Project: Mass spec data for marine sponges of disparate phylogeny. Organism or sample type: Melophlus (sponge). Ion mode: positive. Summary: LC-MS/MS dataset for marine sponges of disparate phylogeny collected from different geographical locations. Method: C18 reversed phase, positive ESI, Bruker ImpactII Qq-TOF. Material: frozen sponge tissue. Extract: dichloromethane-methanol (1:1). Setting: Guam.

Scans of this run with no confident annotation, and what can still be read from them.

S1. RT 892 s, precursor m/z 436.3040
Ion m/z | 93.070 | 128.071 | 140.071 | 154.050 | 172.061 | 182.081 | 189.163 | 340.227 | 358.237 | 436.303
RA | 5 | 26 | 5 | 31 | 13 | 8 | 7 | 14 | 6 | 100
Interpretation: Best ion formula, uncertain: C23H43NNaO5+. This ion alone may not settle the call.
Fragment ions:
436.303 C23H43NNaO5+ (precursor)
189.163 C14H21+
182.081 C9H12NO3+
172.061 C7H10NO4+
154.050 C7H8NO3+
140.071 C7H10NO2+
128.071 C6H10NO2+
93.070 C7H9+

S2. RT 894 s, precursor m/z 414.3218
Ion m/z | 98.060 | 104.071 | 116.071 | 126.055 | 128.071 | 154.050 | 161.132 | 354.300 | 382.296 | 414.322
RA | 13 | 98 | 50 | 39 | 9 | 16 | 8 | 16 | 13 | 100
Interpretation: Ion C23H44NO5+, likely [M+H]+ of C23H43NO5; structure open.
Fragment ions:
414.322 C23H44NO5+ (precursor)
382.296 C22H40NO4+ loss of CH4O
354.300 C21H40NO3+ loss of C2H4O2
161.132 C12H17+
154.050 C7H8NO3+
128.071 C6H10NO2+
126.055 C6H8NO2+
116.071 C5H10NO2+
104.071 C4H10NO2+
98.060 C5H8NO+

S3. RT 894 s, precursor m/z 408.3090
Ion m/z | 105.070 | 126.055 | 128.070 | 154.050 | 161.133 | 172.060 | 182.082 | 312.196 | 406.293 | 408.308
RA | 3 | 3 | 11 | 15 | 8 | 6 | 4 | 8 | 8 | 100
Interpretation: Best ion formula, uncertain: C24H42NO4+.
Fragment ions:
408.308 C24H42NO4+ (precursor)
182.082 C9H12NO3+
172.060 C7H10NO4+
161.133 C12H17+
154.050 C7H8NO3+
128.070 C6H10NO2+
126.055 C6H8NO2+
105.070 C8H9+

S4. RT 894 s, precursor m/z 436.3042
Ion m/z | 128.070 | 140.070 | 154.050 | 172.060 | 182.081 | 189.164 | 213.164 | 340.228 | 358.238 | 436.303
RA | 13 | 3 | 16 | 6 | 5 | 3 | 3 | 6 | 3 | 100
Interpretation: Best ion formula, uncertain: C23H43NNaO5+. This ion alone may not settle the call.
Fragment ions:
436.303 C23H43NNaO5+ (precursor)
213.164 C16H21+
189.164 C14H21+
182.081 C9H12NO3+
172.060 C7H10NO4+
154.050 C7H8NO3+
140.070 C7H10NO2+
128.070 C6H10NO2+

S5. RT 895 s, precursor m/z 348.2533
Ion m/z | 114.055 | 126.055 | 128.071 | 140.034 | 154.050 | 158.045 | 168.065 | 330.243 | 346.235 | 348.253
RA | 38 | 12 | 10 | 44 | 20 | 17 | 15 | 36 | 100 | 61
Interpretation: Ion formula C21H34NO3+; adduct and structure open.
Fragment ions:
348.253 C21H34NO3+ (precursor)
330.243 C21H32NO2+ loss of H2O
168.065 C8H10NO3+
154.050 C7H8NO3+
140.034 C6H6NO3+
128.071 C6H10NO2+
126.055 C6H8NO2+
114.055 C5H8NO2+

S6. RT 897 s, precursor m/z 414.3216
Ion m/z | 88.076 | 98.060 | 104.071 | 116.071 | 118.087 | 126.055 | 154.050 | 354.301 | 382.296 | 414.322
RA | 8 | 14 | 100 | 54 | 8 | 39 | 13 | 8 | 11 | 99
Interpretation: Ion C23H44NO5+, likely [M+H]+ of C23H43NO5; structure open.
Fragment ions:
414.322 C23H44NO5+ (precursor)
382.296 C22H40NO4+ loss of CH4O
354.301 C21H40NO3+ loss of C2H4O2
154.050 C7H8NO3+
126.055 C6H8NO2+
118.087 C5H12NO2+
116.071 C5H10NO2+
104.071 C4H10NO2+
98.060 C5H8NO+
88.076 C4H10NO+

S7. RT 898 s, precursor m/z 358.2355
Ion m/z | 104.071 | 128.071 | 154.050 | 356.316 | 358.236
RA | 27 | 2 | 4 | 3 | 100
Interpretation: Best ion formula, uncertain: C20H33NNaO3+. This ion alone may not settle the call.
Fragment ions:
358.236 C20H33NNaO3+ (precursor)
154.050 C7H8NO3+
128.071 C6H10NO2+
104.071 C4H10NO2+

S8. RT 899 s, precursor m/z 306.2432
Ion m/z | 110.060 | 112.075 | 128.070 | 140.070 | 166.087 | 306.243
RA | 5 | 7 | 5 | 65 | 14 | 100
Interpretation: Best ion formula, uncertain: C19H32NO2+.
Fragment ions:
306.243 C19H32NO2+ (precursor)
166.087 C9H12NO2+
140.070 C7H10NO2+
128.070 C6H10NO2+
112.075 C6H10NO+
110.060 C6H8NO+
